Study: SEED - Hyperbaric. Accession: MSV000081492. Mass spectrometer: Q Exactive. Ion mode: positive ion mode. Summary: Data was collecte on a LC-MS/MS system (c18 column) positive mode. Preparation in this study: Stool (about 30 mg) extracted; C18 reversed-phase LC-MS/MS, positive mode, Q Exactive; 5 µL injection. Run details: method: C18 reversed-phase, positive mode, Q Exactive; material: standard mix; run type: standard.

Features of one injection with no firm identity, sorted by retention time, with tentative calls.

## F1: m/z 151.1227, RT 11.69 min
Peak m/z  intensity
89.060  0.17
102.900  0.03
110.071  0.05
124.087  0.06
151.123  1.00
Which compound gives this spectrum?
C9H15N2+; most likely C9H14N2 as [M+H]+. No structure assigned.

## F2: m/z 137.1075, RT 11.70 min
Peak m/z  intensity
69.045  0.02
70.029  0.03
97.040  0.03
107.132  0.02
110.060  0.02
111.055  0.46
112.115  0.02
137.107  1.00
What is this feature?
The ion is C8H13N2+. This scan alone may not settle the call.

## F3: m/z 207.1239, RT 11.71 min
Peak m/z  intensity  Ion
83.061  0.17  C4H7N2+
124.087  0.18  C6H10N3+
148.087  0.18  C8H10N3+
165.114  1.00  C8H13N4+
166.098  0.15  C8H12N3O+
166.117  0.04
207.124  0.15  C10H15N4O+ (precursor)
Annotation?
C10H15N4O+; most likely C10H14N4O as [M+H]+. No structure assigned. (p = 0.81)

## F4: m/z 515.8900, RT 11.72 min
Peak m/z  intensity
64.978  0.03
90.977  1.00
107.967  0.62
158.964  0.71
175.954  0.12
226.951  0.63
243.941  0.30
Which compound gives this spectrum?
Reads as inorganic or metal-containing ion. (p = 0.80)

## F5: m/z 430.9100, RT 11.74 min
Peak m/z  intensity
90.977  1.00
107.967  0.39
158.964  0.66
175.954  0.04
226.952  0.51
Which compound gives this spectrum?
Reads as inorganic or metal-containing ion. (p = 0.80)

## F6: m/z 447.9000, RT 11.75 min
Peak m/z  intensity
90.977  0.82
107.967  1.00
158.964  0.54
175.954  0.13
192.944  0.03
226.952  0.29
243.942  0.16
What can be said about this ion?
Reads as inorganic or metal-containing ion. (p = 0.80)

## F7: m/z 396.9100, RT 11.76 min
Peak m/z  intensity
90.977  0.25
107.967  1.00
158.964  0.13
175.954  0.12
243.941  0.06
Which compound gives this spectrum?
Reads as inorganic or metal-containing ion. (p = 0.80)

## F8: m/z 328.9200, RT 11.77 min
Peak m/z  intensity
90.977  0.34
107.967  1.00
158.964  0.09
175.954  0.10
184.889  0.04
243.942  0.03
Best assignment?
Reads as inorganic or metal-containing ion. (p = 0.80)

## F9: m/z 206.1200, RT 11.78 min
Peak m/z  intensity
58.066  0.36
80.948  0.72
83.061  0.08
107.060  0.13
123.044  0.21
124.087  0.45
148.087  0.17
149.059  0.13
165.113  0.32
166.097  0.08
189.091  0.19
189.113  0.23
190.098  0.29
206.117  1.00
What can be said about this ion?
No formula scored well. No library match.

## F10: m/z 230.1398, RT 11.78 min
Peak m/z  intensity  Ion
58.066  0.01  C3H8N+
90.977  0.01
107.060  0.02  C6H7N2+
124.087  0.02  C6H10N3+
148.087  0.14  C8H10N3+
149.071  0.06
149.082  0.01  C7H9N4+
172.087  0.02  C10H10N3+
184.889  0.20
189.113  0.18  C10H13N4+
190.097  0.03
190.116  0.01
213.114  0.05  C12H13N4+
230.140  1.00  C12H16N5+ (precursor)
What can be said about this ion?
The ion is C12H16N5+. (p = 0.94)

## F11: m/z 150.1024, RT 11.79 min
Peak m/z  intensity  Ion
69.045  0.02  C3H5N2+
80.948  0.02
82.945  0.42
83.060  0.02
93.045  0.08  C5H5N2+
109.076  0.34  C6H9N2+
110.060  0.14
110.072  0.11  C5H8N3+
110.084  0.15
123.092  0.04  C7H11N2+
133.076  0.27  C8H9N2+
134.071  0.25  C7H8N3+
136.099  0.07
150.103  1.00  C8H12N3+ (precursor)
Annotation?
The ion is C8H12N3+. (p = 1.00)

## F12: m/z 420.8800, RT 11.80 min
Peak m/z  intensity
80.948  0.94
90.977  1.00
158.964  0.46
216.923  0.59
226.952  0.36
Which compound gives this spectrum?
Reads as inorganic or metal-containing ion. (p = 0.80)

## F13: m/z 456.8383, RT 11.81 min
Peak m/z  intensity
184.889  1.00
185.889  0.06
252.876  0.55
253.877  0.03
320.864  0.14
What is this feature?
Reads as inorganic or metal-containing ion. (p = 0.80)

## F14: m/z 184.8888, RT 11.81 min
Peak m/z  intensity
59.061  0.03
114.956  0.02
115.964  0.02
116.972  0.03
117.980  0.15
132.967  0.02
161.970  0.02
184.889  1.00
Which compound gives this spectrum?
Reads as inorganic or metal-containing ion. (p = 0.80)

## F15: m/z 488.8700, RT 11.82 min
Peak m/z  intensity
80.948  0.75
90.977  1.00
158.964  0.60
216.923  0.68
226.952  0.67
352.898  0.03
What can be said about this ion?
Reads as inorganic or metal-containing ion. (p = 0.80)

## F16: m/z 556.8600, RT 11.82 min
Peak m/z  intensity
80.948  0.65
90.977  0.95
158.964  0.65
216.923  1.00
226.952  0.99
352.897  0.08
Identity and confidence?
Reads as inorganic or metal-containing ion. (p = 0.80)

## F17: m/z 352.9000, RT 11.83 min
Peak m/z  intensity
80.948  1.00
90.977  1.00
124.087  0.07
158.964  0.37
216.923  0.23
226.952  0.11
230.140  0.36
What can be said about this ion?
Reads as inorganic or metal-containing ion. This scan alone may not settle the call. (p = 0.73)

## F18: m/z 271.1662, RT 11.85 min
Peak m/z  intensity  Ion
66.034  0.01  C4H4N+
123.091  0.04  C7H11N2+
124.087  0.25  C6H10N3+
135.003  0.10
148.087  0.25  C8H10N3+
172.087  0.02  C10H10N3+
184.889  0.05
189.113  0.17  C10H13N4+
213.114  0.02  C12H13N4+
230.140  0.15  C12H16N5+
231.124  0.04
254.141  0.07  C14H16N5+
254.247  0.03
271.166  1.00  C14H19N6+ (precursor)
Which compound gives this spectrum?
Tentative composition C14H19N6+. (p = 0.58)

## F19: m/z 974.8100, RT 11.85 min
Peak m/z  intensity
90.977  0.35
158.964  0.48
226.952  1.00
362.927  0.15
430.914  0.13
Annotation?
Reads as salt cluster ion (C14H10O24F6Na13+). (p = 0.88)

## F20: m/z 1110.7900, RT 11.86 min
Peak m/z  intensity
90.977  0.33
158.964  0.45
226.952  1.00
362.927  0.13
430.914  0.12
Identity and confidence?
Reads as salt cluster ion (C16H12O28F6Na15+). (p = 0.89)

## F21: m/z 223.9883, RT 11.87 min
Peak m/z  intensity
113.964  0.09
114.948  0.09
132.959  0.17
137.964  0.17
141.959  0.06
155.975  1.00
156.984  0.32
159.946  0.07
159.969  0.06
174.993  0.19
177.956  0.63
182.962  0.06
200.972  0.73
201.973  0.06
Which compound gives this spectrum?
Reads as inorganic or metal-containing ion. (p = 0.80)

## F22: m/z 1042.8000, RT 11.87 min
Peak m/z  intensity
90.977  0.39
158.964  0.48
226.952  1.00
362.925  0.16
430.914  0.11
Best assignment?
Reads as salt cluster ion (C15H11O26F6Na14+). (p = 0.90)

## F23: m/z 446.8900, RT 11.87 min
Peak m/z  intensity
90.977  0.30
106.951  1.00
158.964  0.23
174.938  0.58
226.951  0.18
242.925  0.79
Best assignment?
Reads as inorganic or metal-containing ion. (p = 0.80)

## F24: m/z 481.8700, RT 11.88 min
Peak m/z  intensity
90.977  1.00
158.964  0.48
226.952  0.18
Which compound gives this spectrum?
Reads as inorganic or metal-containing ion. (p = 0.80)

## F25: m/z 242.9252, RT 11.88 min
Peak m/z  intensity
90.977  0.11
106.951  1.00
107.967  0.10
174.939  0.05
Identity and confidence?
Reads as inorganic or metal-containing ion. (p = 0.80)

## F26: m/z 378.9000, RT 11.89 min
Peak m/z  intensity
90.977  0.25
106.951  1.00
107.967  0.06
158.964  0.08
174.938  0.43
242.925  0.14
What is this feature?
Reads as inorganic or metal-containing ion. (p = 0.80)

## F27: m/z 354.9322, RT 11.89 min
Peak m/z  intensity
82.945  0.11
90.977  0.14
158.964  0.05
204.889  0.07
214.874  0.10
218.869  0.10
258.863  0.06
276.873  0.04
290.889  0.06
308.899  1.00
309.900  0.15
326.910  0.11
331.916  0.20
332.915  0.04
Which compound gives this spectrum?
Reads as inorganic or metal-containing ion. (p = 0.80)

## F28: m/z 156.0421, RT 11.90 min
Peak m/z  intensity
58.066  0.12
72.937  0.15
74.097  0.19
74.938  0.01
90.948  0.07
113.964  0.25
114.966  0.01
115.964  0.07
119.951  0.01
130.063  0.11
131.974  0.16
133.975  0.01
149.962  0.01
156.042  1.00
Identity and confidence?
Reads as inorganic or metal-containing ion. This scan alone may not settle the call. (p = 0.78)

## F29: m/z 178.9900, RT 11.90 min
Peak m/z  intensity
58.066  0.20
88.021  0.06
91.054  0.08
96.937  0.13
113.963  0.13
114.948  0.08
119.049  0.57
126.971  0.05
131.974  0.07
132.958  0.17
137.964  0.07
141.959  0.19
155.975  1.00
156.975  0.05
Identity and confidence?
Reads as iron adduct ion (FeC6H7N2O+). (p = 0.97)
